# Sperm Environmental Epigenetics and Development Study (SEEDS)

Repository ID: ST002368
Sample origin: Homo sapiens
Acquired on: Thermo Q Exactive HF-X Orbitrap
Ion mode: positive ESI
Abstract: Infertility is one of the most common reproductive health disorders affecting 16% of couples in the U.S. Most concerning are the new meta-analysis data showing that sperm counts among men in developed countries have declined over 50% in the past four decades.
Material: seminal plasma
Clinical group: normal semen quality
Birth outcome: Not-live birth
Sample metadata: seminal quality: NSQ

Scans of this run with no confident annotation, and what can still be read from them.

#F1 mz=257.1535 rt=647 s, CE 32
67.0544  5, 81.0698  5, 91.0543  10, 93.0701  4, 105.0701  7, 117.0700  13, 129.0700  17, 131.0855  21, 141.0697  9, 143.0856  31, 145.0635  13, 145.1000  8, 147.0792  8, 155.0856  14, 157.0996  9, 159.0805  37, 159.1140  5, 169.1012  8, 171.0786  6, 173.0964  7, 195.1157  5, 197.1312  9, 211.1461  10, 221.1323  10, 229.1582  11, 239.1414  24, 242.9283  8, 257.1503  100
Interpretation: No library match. No formula scored well. Losses from the precursor: CO to 229.1582, 2 H2O to 221.1323. By mass alone: 169.1012 C13H13+, 155.0856 C12H11+, 143.0856 C11H11+, 141.0697 C11H9+, 131.0855 C10H11+, 129.0700 C10H9+, 117.0700 C9H9+, 105.0701 C8H9+, 93.0701 C7H9+, 91.0543 C7H7+, 81.0698 C6H9+, 67.0544 C5H7+. Commonly read as 91.0543 (benzyl or tropylium), though other structures fit.

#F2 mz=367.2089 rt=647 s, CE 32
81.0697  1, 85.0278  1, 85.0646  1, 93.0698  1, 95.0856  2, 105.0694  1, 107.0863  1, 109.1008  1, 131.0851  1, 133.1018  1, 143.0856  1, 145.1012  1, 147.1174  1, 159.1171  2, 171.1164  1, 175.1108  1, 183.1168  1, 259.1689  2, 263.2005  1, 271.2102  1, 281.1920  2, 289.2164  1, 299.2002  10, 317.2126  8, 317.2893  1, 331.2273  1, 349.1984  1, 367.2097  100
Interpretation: Best ion formula, uncertain: C18H32NaO6+. The spectrum may be mixed.

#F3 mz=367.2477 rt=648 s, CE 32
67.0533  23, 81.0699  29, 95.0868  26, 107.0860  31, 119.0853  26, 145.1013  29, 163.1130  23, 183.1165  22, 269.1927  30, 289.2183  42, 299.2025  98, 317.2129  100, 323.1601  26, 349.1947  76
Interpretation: Best ion formula, uncertain: C21H35O5+. The spectrum may be mixed.

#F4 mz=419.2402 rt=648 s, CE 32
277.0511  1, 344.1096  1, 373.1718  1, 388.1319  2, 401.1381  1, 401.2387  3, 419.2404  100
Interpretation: The ion is C22H36NaO6+. A better scan would help confirm this.

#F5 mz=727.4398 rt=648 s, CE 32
251.1124  2, 339.1767  2, 357.1926  9, 375.2120  100 C29H27+, 376.2135  1, 393.2097  2
Interpretation: Best ion formula, uncertain: C40H64NaO10+. A better scan would help confirm this.

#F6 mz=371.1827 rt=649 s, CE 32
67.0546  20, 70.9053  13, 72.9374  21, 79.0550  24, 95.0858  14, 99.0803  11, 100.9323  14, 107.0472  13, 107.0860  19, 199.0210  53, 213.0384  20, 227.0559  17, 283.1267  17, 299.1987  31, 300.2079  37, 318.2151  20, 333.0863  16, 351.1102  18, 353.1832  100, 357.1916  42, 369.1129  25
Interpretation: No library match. No formula scored well. By mass alone: 107.0860 C8H11+, 99.0803 C6H11O+, 95.0858 C7H11+, 67.0546 C5H7+.

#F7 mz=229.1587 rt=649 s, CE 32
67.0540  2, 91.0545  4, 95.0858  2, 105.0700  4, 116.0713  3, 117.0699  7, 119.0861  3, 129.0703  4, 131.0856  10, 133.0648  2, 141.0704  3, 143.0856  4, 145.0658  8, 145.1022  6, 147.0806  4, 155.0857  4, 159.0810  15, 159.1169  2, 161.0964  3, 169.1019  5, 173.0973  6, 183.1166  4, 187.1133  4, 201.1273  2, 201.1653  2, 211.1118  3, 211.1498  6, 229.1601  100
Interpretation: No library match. No formula scored well. Losses from the precursor: C2H4 to 201.1273, C2H6O to 183.1166, C4H8 to 173.0973, C5H8 to 161.0964. By mass alone: 169.1019 C13H13+, 159.1169 C12H15+, 155.0857 C12H11+, 143.0856 C11H11+, 141.0704 C11H9+, 131.0856 C10H11+, 129.0703 C10H9+, 119.0861 C9H11+, 117.0699 C9H9+, 105.0700 C8H9+, 95.0858 C7H11+, 91.0545 C7H7+, 67.0540 C5H7+. Commonly read as 91.0545 (benzyl or tropylium), though other structures fit.

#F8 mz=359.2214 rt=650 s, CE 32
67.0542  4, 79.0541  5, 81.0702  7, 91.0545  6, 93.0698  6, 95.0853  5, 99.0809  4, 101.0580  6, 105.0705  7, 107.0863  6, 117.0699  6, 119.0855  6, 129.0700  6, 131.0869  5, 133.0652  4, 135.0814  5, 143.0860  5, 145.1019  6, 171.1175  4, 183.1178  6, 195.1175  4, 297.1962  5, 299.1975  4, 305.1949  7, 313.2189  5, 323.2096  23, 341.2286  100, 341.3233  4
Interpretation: The ion is C22H31O4+. A better scan would help confirm this.

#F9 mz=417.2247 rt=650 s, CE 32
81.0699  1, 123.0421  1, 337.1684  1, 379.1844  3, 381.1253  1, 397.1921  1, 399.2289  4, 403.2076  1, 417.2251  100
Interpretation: Best ion formula, uncertain: C22H34NaO6+. A better scan would help confirm this.

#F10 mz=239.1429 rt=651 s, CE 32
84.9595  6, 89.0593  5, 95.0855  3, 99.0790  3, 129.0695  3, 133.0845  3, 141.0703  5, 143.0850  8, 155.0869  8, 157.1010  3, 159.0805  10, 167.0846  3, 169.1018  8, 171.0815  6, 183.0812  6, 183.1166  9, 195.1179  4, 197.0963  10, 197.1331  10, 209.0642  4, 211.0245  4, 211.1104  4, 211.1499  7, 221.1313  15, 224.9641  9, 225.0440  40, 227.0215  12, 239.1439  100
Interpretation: The ion is C17H19O+. A better scan would help confirm this.

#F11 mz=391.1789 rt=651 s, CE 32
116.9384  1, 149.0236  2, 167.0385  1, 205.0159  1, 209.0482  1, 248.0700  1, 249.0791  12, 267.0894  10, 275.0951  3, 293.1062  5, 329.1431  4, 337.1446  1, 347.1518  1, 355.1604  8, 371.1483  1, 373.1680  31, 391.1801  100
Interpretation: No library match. Tentative formulas, best first: C19H24FN4O4+ (score 0.26, explains 81%); C18H31O7S+ (score 0.11, explains 71%). Losses from the precursor: H2O to 373.1680.

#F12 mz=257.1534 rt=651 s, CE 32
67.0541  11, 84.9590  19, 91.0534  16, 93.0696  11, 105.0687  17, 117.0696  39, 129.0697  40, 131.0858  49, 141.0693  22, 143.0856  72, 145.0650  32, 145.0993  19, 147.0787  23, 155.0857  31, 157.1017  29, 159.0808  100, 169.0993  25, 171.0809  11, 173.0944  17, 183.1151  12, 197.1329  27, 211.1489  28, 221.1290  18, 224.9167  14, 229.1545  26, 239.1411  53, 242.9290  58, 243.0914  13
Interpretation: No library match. No formula scored well. Losses from the precursor: CH2O2 to 211.1489, C2H4O2 to 197.1329. By mass alone: 157.1017 C12H13+, 155.0857 C12H11+, 143.0856 C11H11+, 131.0858 C10H11+, 129.0697 C10H9+, 117.0696 C9H9+, 93.0696 C7H9+, 67.0541 C5H7+.

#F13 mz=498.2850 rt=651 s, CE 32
99.0811  1 C6H11O+, 106.0657  1 C7H8N+, 107.0494  2 C7H7O+, 108.0804  4 C7H10N+, 118.0652  1 C8H8N+, 119.0489  1 C8H7O+, 121.0650  1 C8H9O+, 123.0440  1 C7H7O2+, 132.0808  1 C9H10N+, 164.0721  1, 208.1703  2 C13H22NO+, 226.1239  2, 232.1305  1, 233.1425  1, 234.1505  1, 241.0662  1, 258.1138  1, 272.1303  6, 322.1370  1, 334.2413  2, 346.2380  1 C21H32NO3+, 352.1977  1, 398.1946  5, 452.2783  5 C28H38NO4+, 480.2759  3 C29H38NO5+, 498.2856  100 C29H40NO6+ (precursor)
Interpretation: The ion is C29H40NO6+.

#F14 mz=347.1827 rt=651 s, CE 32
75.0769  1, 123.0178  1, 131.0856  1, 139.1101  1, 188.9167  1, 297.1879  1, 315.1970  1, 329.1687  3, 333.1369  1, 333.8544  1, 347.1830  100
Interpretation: Best ion formula, uncertain: C18H28NaO5+. A better scan would help confirm this.

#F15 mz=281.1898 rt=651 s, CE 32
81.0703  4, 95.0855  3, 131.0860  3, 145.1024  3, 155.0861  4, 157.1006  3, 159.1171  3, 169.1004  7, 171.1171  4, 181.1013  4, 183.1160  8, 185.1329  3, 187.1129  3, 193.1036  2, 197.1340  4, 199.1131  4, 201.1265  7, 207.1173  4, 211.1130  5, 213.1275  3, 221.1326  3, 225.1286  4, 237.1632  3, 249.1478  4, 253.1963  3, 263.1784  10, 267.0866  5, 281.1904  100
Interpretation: The ion is C20H25O+.

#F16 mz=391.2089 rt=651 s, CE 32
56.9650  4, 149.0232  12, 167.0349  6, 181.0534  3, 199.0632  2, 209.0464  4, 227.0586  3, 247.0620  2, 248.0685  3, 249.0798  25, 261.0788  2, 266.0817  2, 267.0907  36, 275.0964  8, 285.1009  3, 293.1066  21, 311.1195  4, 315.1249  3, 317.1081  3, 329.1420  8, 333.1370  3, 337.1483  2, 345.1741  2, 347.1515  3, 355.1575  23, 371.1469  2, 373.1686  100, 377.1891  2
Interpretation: Best ion formula, uncertain: C20H32NaO6+. A better scan would help confirm this. The spectrum may be mixed.

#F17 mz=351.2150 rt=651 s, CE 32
69.0702  4 C5H9+, 79.0546  3 C6H7+, 81.0697  4 C6H9+, 93.0698  4 C7H9+, 95.0856  3 C7H11+, 105.0711  3, 119.0865  3 C9H11+, 131.0861  4 C10H11+, 145.1009  4 C11H13+, 159.1183  3, 171.1179  3 C13H15+, 185.0972  4 C13H13O+, 201.1286  4, 202.8749  7, 217.1229  5 C14H17O2+, 218.8701  9, 220.8847  4, 231.1410  3, 263.2001  3 C17H27O2+, 279.1770  6, 287.1987  4, 297.1841  14 C20H25O2+, 304.9429  5, 315.1953  31 C20H27O3+, 322.9487  6, 333.2055  37 C20H29O4+, 336.9351  4, 351.2161  100 C20H31O5+ (precursor)
Interpretation: Ion C20H31O5+, likely [M+H]+ of C20H30O5; structure open.
Chance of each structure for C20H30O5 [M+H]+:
- 19-hydroxy-PGB2, CC(O)CCCC(O)C=CC1=C(CC=CCCCC(=O)O)C(=O)CC1 12%
- none of these 88%

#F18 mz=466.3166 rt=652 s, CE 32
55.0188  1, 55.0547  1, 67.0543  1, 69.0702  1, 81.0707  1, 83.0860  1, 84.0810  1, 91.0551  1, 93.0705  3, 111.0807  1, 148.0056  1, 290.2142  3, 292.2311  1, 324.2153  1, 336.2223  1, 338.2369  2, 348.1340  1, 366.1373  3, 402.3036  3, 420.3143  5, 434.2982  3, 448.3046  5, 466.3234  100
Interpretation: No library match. No formula scored well. By mass alone: 111.0807 C7H11O+, 93.0705 C7H9+, 84.0810 C5H10N+, 83.0860 C6H11+, 69.0702 C5H9+, 67.0543 C5H7+, 55.0547 C4H7+. Commonly read as 84.0810 (lysine or pipecolate immonium), though other structures fit.

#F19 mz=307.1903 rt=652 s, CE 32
91.0535  19 C7H7+, 93.0697  21 C7H9+, 105.0693  23 C8H9+, 117.0715  28, 119.0861  19 C9H11+, 129.0696  23 C10H9+, 131.0865  34 C10H11+, 143.0842  27, 147.0807  20 C10H11O+, 154.1021  20, 161.0956  20 C11H13O+, 220.8811  21, 225.1636  31 C17H21+, 243.1755  36 C17H23O+, 261.1855  30 C17H25O2+, 271.1693  47 C18H23O2+, 278.8451  21, 289.1811  40 C18H25O3+, 293.1060  100, 307.1891  90 C18H27O4+ (precursor)
Interpretation: The ion is C18H27O4+.
